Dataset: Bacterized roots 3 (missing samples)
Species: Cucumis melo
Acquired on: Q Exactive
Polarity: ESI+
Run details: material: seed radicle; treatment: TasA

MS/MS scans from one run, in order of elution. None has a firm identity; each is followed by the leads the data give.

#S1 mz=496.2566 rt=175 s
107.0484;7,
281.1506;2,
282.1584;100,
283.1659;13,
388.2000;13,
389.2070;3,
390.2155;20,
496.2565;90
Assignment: Tentative formulas, best first: C31H34N3O3+ (score 0.60, explains 97%). Top candidate: [M+H]+ of C31H33N3O3. If C31H34N3O3+: fragment formulas: 390.2155 C24H28N3O2+, 388.2000 C24H26N3O2+, 282.1584 C17H20N3O+, 107.0484 C7H7O+.

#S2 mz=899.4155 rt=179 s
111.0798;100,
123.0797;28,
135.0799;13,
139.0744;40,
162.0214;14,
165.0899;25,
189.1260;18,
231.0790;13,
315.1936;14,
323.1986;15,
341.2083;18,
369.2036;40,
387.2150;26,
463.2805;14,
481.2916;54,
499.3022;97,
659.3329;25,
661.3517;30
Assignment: Small ions: 135.0799 C9H11O+, 123.0797 C8H11O+, 111.0798 C7H11O+.

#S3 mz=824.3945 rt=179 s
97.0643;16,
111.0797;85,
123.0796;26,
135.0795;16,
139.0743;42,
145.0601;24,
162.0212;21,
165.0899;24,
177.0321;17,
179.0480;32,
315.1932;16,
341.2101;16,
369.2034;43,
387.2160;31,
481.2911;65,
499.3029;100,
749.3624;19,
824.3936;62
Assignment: Ion formula probably C40H62N3O13S+. (p = 0.52).
Annotated peaks: 824.3936 C40H62N3O13S+ (precursor); 749.3624 C38H57N2O11S+ loss of C2H5NO2; 341.2101 C22H29O3+; 315.1932 C20H27O3+; 165.0899 C10H13O2+; 162.0212 C5H8NO3S+; 145.0601 C5H9N2O3+; 139.0743 C8H11O2+; 135.0795 C9H11O+; 123.0796 C8H11O+; 111.0797 C7H11O+; 97.0643 C6H9O+

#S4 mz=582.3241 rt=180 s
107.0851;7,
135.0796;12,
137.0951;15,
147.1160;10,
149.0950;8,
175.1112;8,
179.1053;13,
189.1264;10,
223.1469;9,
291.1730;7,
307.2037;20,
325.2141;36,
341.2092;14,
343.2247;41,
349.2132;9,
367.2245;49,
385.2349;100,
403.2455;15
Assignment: [M+NH4]+ of C30H44O10; a weak lead is CC(=O)C1C(O)CC2(C)C3CC=C4C(CC(OC5OC(CO)C(O)C(O)C5O)C(=O)C4(C)C)C3(C)C(=O)CC12C or something close to it. Class: Steroids and steroid derivatives. (p = 0.51).
Annotated peaks: 403.2455 C24H35O5+ loss of C6H13NO5; 385.2349 C24H33O4+ loss of C6H15NO6; 343.2247 C22H31O3+; 341.2092 C22H29O3+; 325.2141 C22H29O2+; 307.2037 C22H27O+; 291.1730 C21H23O+; 223.1469 C17H19+; 189.1264 C13H17O+; 179.1053 C11H15O2+; 175.1112 C12H15O+; 149.0950 C10H13O+; 147.1160 C11H15+; 137.0951 C9H13O+; 135.0796 C9H11O+; 107.0851 C8H11+
Structure candidates for C30H44O10 [M+NH4]+, most likely first: CC(=O)C1C(O)CC2(C)C3CC=C4C(CC(OC5OC(CO)C(O)C(O)C5O)C(=O)C4(C)C)C3(C)C(=O)CC12C: 0.39; not listed: 0.61

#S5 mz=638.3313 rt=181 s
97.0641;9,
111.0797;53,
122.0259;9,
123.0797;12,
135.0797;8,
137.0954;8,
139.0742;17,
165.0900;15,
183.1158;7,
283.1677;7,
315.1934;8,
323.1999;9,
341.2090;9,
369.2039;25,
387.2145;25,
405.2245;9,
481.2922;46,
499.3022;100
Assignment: Ion formula probably C33H52NO9S+. (p = 0.76).
Annotated peaks: 499.3022 C30H43O6+ loss of C3H9NO3S; 481.2922 C30H41O5+ loss of C3H11NO4S; 405.2245 C23H33O6+; 387.2145 C23H31O5+; 369.2039 C23H29O4+; 341.2090 C22H29O3+; 315.1934 C20H27O3+; 283.1677 C19H23O2+; 183.1158 C14H15+; 165.0900 C10H13O2+; 139.0742 C8H11O2+; 137.0954 C9H13O+; 135.0797 C9H11O+; 123.0797 C8H11O+; 122.0259 C3H8NO2S+; 111.0797 C7H11O+; 97.0641 C6H9O+

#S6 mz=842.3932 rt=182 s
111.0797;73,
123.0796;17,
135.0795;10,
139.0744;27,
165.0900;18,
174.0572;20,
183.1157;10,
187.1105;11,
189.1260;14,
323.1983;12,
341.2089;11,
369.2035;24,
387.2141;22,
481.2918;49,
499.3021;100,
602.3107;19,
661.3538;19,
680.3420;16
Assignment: Ion formula probably C41H64NO15S+. (p = 0.69).
Annotated peaks: 680.3420 C35H54NO10S+ loss of C6H10O5; 602.3107 C33H48NO7S+; 499.3021 C30H43O6+; 481.2918 C30H41O5+; 387.2141 C23H31O5+; 369.2035 C23H29O4+; 341.2089 C22H29O3+; 323.1983 C22H27O2+; 189.1260 C13H17O+; 187.1105 C13H15O+; 183.1157 C14H15+; 174.0572 C7H12NO2S+; 165.0900 C10H13O2+; 139.0744 C8H11O2+; 135.0795 C9H11O+; 123.0796 C8H11O+; 111.0797 C7H11O+

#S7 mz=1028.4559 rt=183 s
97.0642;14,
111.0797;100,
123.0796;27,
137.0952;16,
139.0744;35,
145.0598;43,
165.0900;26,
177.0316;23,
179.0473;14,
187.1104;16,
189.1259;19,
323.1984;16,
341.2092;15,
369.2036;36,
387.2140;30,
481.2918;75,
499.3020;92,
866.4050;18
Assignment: C48H74N3O19S+; most likely C48H73N3O19S as [M+H]+. No structure assigned. Class: Steroids and steroid derivatives. (p = 0.73).
Annotated peaks: 866.4050 C42H64N3O14S+ loss of C6H10O5; 189.1259 C13H17O+; 187.1104 C13H15O+; 165.0900 C10H13O2+; 145.0598 C5H9N2O3+; 139.0744 C8H11O2+; 137.0952 C9H13O+; 123.0796 C8H11O+; 111.0797 C7H11O+; 97.0642 C6H9O+

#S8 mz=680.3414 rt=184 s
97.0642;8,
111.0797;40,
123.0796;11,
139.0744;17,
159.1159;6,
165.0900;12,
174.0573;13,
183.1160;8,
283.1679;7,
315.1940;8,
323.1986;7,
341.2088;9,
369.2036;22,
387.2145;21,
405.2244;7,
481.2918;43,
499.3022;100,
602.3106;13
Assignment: Small ions: 159.1159 C12H15+, 123.0796 C8H11O+, 111.0797 C7H11O+, 97.0642 C6H9O+. Tentative formulas, best first: C35H54NO10S+ (score 0.11, explains 100%).

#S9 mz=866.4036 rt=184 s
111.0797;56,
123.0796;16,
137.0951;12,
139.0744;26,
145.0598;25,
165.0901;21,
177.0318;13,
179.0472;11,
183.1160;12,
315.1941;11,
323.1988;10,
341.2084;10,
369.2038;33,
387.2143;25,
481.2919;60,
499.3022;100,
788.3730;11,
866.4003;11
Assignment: Ion formula probably C42H64N3O14S+. (p = 0.61).
Annotated peaks: 866.4003 C42H64N3O14S+ (precursor); 788.3730 C40H58N3O11S+ loss of C2H6O3; 315.1941 C20H27O3+; 183.1160 C14H15+; 165.0901 C10H13O2+; 145.0598 C5H9N2O3+; 139.0744 C8H11O2+; 137.0951 C9H13O+; 123.0796 C8H11O+; 111.0797 C7H11O+
Structure candidates for C42H63N3O14S [M+H]+, most likely first: CC(=O)OC(C)(C)C(CC(=O)C(C)(O)C1C(O)CC2(C)C3CC=C4C(CC(O)C(=O)C4(C)C)C3(C)C(=O)CC12C)SCC(NC(=O)CCC(N)C(=O)O)C(=O)NCC(=O)O (in silico): 0.15; not listed: 0.85

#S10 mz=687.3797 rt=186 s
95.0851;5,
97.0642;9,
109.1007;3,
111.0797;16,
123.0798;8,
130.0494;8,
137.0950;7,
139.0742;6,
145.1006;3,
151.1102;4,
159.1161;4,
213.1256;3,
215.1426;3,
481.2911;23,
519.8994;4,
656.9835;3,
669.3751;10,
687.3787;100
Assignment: Ion formula probably C37H55N2O10+. A better scan would help confirm this. (p = 0.72).
Annotated peaks: 687.3787 C37H55N2O10+ (precursor); 481.2911 C30H41O5+; 215.1426 C15H19O+; 213.1256 C15H17O+; 159.1161 C12H15+; 151.1102 C10H15O+; 145.1006 C11H13+; 139.0742 C8H11O2+; 137.0950 C9H13O+; 130.0494 C5H8NO3+; 123.0798 C8H11O+; 111.0797 C7H11O+; 109.1007 C8H13+; 97.0642 C6H9O+; 95.0851 C7H11+

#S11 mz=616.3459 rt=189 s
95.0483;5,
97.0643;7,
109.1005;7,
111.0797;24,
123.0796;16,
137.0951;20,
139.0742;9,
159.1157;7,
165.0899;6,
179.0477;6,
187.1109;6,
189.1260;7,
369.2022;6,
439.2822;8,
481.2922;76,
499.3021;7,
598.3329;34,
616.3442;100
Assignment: Tentative formulas, best first: C34H50NO9+ (score 0.64, explains 93%). If C34H50NO9+: assigned ions: 598.3329 C34H48NO8+, 499.3021 C30H43O6+, 481.2922 C30H41O5+, 439.2822 C28H39O4+, 189.1260 C13H17O+, 187.1109 C13H15O+, 179.0477 C13H7O+, 165.0899 C10H13O2+, 159.1157 C12H15+, 139.0742 C8H11O2+, 137.0951 C9H13O+, 123.0796 C8H11O+, 111.0797 C7H11O+, 109.1005 C8H13+, 97.0643 C6H9O+, 95.0483 C6H7O+.

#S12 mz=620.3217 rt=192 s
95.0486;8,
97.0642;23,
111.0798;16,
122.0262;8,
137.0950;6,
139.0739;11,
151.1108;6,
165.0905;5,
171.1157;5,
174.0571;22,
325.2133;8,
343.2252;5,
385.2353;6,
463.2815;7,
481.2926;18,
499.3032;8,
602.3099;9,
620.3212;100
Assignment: C33H50NO8S+; most likely C33H49NO8S as [M+H]+. No structure assigned. (p = 0.75).
Annotated peaks: 620.3212 C33H50NO8S+ (precursor); 602.3099 C33H48NO7S+ loss of H2O; 499.3032 C30H43O6+ loss of C3H7NO2S; 481.2926 C30H41O5+ loss of C3H9NO3S; 463.2815 C30H39O4+ loss of C3H11NO4S; 385.2353 C24H33O4+; 343.2252 C22H31O3+; 325.2133 C22H29O2+; 174.0571 C7H12NO2S+; 171.1157 C13H15+; 165.0905 C10H13O2+; 151.1108 C10H15O+; 139.0739 C8H11O2+; 137.0950 C9H13O+; 122.0262 C3H8NO2S+; 111.0798 C7H11O+; 97.0642 C6H9O+; 95.0486 C6H7O+

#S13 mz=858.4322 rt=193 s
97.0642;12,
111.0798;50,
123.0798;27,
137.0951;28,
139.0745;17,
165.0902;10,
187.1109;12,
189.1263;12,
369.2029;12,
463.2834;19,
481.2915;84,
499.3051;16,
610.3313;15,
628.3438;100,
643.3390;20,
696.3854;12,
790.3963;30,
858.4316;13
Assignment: Small ions: 165.0902 C10H13O2+, 137.0951 C9H13O+, 123.0798 C8H11O+, 111.0798 C7H11O+, 97.0642 C6H9O+.

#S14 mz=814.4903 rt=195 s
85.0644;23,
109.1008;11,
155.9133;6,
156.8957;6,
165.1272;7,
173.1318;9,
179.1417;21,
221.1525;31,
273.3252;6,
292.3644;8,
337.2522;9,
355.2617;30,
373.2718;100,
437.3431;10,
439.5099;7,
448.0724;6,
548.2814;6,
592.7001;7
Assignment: Small ions: 173.1318 C13H17+, 109.1008 C8H13+, 85.0644 C5H9O+.

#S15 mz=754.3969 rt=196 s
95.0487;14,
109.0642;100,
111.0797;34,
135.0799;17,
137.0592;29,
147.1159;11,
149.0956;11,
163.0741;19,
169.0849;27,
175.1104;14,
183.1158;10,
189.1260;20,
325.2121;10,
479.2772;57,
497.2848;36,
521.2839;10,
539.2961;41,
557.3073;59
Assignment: C38H60NO14+; most likely C38H56O14 as [M+NH4]+. No structure assigned. (p = 0.85).
Annotated peaks: 557.3073 C32H45O8+ loss of C6H15NO6; 189.1260 C13H17O+; 183.1158 C14H15+; 175.1104 C12H15O+; 169.0849 C9H13O3+; 163.0741 C10H11O2+; 149.0956 C10H13O+; 147.1159 C11H15+; 137.0592 C8H9O2+; 135.0799 C9H11O+; 111.0797 C7H11O+; 109.0642 C7H9O+; 95.0487 C6H7O+

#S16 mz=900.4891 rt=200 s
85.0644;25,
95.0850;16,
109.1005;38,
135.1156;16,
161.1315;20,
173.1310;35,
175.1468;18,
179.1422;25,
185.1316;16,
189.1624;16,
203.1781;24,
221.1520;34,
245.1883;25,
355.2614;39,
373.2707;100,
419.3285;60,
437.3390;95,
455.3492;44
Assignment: C45H74NO17+; most likely C45H70O17 as [M+NH4]+. No structure assigned. (p = 0.81).
Annotated peaks: 455.3492 C30H47O3+; 437.3390 C30H45O2+; 419.3285 C30H43O+; 373.2707 C24H37O3+; 355.2614 C24H35O2+; 245.1883 C17H25O+; 221.1520 C14H21O2+; 203.1781 C15H23+; 189.1624 C14H21+; 185.1316 C14H17+; 179.1422 C12H19O+; 175.1468 C13H19+; 173.1310 C13H17+; 161.1315 C12H17+; 135.1156 C10H15+; 109.1005 C8H13+; 95.0850 C7H11+; 85.0644 C5H9O+

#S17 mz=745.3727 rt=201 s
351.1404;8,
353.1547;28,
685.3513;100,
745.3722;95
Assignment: [M+Na]+ of C38H58O13; a weak lead is CC(=O)OC(C)(C)C=CC(=O)C(C)(O)C1C(O)CC2(C)C3CC=C4C(CC(OC5OC(CO)C(O)C(O)C5O)C(O)C4(C)C)C3(C)C(=O)CC12C or something close to it. Class: Steroids and steroid derivatives. (p = 0.51).
Annotated peaks: 745.3722 C38H58NaO13+ (precursor); 685.3513 C36H54NaO11+ loss of C2H4O2; 353.1547 C16H26NaO7+
Structure candidates for C38H58O13 [M+Na]+, most likely first: CC(=O)OC(C)(C)C=CC(=O)C(C)(O)C1C(O)CC2(C)C3CC=C4C(CC(OC5OC(CO)C(O)C(O)C5O)C(O)C4(C)C)C3(C)C(=O)CC12C: 0.37; CC(=O)OC(C)(C)C=CC(=O)C(C)(O)C1C(O)CC2(C)C3CC=C4C(CC(O)C(OC5OC(CO)C(O)C(O)C5O)C4(C)C)C3(C)C(=O)CC12C (in silico): 0.04; not listed: 0.59

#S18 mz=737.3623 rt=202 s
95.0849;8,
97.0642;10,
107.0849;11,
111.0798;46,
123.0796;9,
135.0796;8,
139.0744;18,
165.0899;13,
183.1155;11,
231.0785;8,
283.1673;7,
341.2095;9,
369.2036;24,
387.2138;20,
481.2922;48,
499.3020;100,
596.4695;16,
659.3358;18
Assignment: Small ions: 135.0796 C9H11O+, 123.0796 C8H11O+, 111.0798 C7H11O+, 107.0849 C8H11+, 97.0642 C6H9O+, 95.0849 C7H11+. Tentative formulas, best first: C45H53O9+ (score 0.08, explains 90%).

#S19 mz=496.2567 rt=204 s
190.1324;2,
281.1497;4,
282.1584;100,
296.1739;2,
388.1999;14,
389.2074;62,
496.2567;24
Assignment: Ion formula probably C31H34N3O3+. Another ion of the same compound would help confirm this. (p = 0.56).
Annotated peaks: 496.2567 C31H34N3O3+ (precursor); 388.1999 C24H26N3O2+ loss of C7H8O; 282.1584 C17H20N3O+

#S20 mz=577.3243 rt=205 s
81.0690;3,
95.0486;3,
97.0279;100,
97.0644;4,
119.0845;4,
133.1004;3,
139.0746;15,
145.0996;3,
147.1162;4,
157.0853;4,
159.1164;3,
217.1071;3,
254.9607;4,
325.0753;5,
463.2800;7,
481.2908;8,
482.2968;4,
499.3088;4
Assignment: Small ions: 139.0746 C8H11O2+, 97.0279 C5H5O2+.

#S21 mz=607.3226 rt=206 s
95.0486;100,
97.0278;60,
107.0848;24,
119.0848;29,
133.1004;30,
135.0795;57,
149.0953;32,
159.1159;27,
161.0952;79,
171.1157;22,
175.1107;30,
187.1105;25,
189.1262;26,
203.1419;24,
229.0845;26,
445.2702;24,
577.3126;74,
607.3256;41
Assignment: Ion formula probably C36H47O8+. Another ion of the same compound would help confirm this. (p = 0.89).
Annotated peaks: 607.3256 C36H47O8+ (precursor); 577.3126 C35H45O7+ loss of CH2O; 445.2702 C30H37O3+ loss of C6H10O5; 229.0845 C14H13O3+; 203.1419 C14H19O+; 189.1262 C13H17O+; 187.1105 C13H15O+; 175.1107 C12H15O+; 171.1157 C13H15+; 161.0952 C11H13O+; 159.1159 C12H15+; 149.0953 C10H13O+; 135.0795 C9H11O+; 133.1004 C10H13+; 119.0848 C9H11+; 107.0848 C8H11+; 97.0278 C5H5O2+; 95.0486 C6H7O+

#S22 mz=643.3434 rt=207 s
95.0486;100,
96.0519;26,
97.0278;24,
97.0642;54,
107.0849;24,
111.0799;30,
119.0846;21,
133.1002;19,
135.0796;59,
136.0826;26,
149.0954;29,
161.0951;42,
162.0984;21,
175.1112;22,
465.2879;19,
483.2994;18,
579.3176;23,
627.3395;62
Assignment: Ion formula probably C36H51O10+. (p = 0.54).
Annotated peaks: 175.1112 C12H15O+; 161.0951 C11H13O+; 149.0954 C10H13O+; 135.0796 C9H11O+; 133.1002 C10H13+; 119.0846 C9H11+; 111.0799 C7H11O+; 107.0849 C8H11+; 97.0642 C6H9O+; 97.0278 C5H5O2+; 95.0486 C6H7O+

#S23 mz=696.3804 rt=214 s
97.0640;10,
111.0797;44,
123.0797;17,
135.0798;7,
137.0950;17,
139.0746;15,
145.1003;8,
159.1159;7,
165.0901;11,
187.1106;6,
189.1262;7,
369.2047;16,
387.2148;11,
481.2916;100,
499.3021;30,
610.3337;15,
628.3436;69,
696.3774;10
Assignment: Small ions: 165.0901 C10H13O2+, 159.1159 C12H15+, 145.1003 C11H13+, 139.0746 C8H11O2+, 137.0950 C9H13O+, 135.0798 C9H11O+, 123.0797 C8H11O+, 111.0797 C7H11O+, 97.0640 C6H9O+. Tentative formulas, best first: C38H54N3O9+ (score 0.14, explains 100%).

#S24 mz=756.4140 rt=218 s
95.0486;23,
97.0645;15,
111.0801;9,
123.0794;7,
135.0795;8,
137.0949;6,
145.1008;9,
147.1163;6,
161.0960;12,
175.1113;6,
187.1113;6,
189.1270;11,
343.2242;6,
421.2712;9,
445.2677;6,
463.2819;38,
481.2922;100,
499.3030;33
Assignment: C38H62NO14+; most likely C38H58O14 as [M+NH4]+. No structure assigned.

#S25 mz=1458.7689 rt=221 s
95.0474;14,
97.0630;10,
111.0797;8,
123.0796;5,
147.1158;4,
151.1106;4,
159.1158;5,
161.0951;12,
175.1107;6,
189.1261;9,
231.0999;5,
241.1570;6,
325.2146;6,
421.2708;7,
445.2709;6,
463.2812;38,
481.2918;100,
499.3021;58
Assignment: [2M+NH4]+ of C38H56O13; a weak lead is Cucurbitacin B 2-O-beta-D-glucoside, CC(=O)OC(C)(C)C=CC(=O)C(C)(O)C1C(O)CC2(C)C3CC=C4C(CC(OC5OC(CO)C(O)C(O)C5O)C(=O)C4(C)C)C3(C)C(=O)CC12C or something close to it. Class: Steroids and steroid derivatives. Another ion of the same compound would help confirm this. (p = 0.67).
Annotated peaks: 499.3021 C30H43O6+; 481.2918 C30H41O5+; 463.2812 C30H39O4+; 445.2709 C30H37O3+; 421.2708 C28H37O3+; 325.2146 C22H29O2+; 241.1570 C17H21O+; 231.0999 C14H15O3+; 189.1261 C13H17O+; 175.1107 C12H15O+; 161.0951 C11H13O+; 159.1158 C12H15+; 151.1106 C10H15O+; 147.1158 C11H15+; 123.0796 C8H11O+; 111.0797 C7H11O+
